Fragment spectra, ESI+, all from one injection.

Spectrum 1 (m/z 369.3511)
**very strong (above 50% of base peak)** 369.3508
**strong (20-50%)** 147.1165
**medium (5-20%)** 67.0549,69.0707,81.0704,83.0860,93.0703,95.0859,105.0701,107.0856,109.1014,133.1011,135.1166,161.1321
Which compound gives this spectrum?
Unassigned. tR 0.1 min.

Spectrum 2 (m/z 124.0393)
**very strong (above 50% of base peak)** 124.0393 [precursor]
**medium (5-20%)** 96.0447 [C5H6NO+],97.0080,112.0394
**weak (below 5%)** 55.9735,68.0500 [C4H6N+],82.0737,83.0608,87.0189,96.0512,97.0648
Best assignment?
Ion formula probably C6H6NO2+. This spectrum alone may not be enough to confirm it. tR 0.6 min.
Chance of each structure for C6H5NO2 [M+H]+: 5-hydroxypyridine-2-carbaldehyde, O=Cc1ccc(O)cn1 (0.07); 3-hydroxypyridine-2-carbaldehyde, O=Cc1ncccc1O (0.03); 4-oxo-1H-pyridine-2-carbaldehyde, O=Cc1cc(=O)cc[nH]1 (0.03); [1,3]dioxolo[4,5-b]pyridine, c1cnc2c(c1)OCO2 (0.03); none of these (0.84)

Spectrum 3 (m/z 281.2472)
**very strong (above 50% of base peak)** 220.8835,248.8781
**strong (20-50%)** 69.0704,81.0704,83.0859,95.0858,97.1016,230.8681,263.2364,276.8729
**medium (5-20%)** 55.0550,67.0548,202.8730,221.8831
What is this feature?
Ion formula C18H33O2+; adduct and structure open. Much of the strong signal is not assigned to this ion. tR 0.7 min.

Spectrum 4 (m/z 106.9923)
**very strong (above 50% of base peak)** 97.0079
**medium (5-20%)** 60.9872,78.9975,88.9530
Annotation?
Likely aluminium adduct ion: AlCH4O4+. tR 0.7 min.

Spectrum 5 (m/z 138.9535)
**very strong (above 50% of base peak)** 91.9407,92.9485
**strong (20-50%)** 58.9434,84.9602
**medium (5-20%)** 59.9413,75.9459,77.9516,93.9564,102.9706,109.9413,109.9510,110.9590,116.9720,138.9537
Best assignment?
Reads as inorganic or metal-containing ion. tR 0.7 min.

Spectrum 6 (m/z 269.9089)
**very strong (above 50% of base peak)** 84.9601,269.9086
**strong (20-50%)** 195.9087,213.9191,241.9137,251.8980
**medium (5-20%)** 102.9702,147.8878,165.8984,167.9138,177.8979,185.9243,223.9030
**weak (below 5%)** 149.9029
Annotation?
Reads as inorganic or metal-containing ion. tR 0.7 min.

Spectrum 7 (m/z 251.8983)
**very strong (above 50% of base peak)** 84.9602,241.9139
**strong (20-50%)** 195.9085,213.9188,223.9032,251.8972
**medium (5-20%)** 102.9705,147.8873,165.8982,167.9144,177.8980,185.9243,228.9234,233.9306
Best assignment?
Reads as inorganic or metal-containing ion. tR 0.7 min.

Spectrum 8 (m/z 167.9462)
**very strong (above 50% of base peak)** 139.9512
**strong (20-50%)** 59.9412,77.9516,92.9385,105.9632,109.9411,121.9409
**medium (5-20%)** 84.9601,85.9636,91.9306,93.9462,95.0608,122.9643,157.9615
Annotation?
Reads as inorganic or metal-containing ion. tR 0.7 min.

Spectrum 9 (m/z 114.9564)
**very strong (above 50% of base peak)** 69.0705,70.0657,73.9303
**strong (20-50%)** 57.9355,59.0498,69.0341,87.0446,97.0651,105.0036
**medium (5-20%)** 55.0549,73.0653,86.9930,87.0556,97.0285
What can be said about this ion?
Unknown. tR 0.7 min.

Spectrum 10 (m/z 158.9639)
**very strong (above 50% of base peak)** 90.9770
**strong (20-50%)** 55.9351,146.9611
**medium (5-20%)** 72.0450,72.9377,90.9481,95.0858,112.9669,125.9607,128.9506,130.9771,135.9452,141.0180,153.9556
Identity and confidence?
Reads as inorganic or metal-containing ion. tR 0.7 min.

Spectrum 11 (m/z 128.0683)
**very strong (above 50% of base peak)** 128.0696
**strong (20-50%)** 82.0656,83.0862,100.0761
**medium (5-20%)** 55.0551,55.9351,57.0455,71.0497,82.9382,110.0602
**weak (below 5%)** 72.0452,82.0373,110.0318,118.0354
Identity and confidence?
Ion formula C4H11NNaO2+; adduct and structure open. This ion alone may not settle the call. tR 0.8 min.

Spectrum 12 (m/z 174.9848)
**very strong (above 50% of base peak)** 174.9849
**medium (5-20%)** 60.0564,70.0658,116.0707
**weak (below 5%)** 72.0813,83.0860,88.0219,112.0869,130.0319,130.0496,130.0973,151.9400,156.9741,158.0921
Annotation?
Neutral losses: H2O to 156.9741. tR 0.8 min.

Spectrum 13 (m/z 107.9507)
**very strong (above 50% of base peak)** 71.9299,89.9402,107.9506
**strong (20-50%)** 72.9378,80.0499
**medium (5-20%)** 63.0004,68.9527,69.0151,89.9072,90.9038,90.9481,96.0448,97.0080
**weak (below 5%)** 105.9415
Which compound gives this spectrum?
Likely iron adduct ion: FeH4O3+. tR 0.8 min.

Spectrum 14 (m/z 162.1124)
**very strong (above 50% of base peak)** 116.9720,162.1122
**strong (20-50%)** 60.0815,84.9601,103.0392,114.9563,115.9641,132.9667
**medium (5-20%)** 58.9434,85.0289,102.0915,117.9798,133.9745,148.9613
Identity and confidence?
Ion formula C7H16NO3+; adduct and structure open. Much of the strong signal is not assigned to this ion. tR 0.8 min.

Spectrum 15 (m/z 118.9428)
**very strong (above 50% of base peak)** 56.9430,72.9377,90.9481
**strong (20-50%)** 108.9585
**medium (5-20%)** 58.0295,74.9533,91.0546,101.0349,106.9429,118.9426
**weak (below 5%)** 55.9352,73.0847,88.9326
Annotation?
Reads as inorganic or metal-containing ion. tR 0.8 min.

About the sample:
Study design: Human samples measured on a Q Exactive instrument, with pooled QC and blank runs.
Sample: run type: blank; method: Q Exactive
Data set: data grenoble-08-06-2020-blabla
Keywords: chu
MassIVE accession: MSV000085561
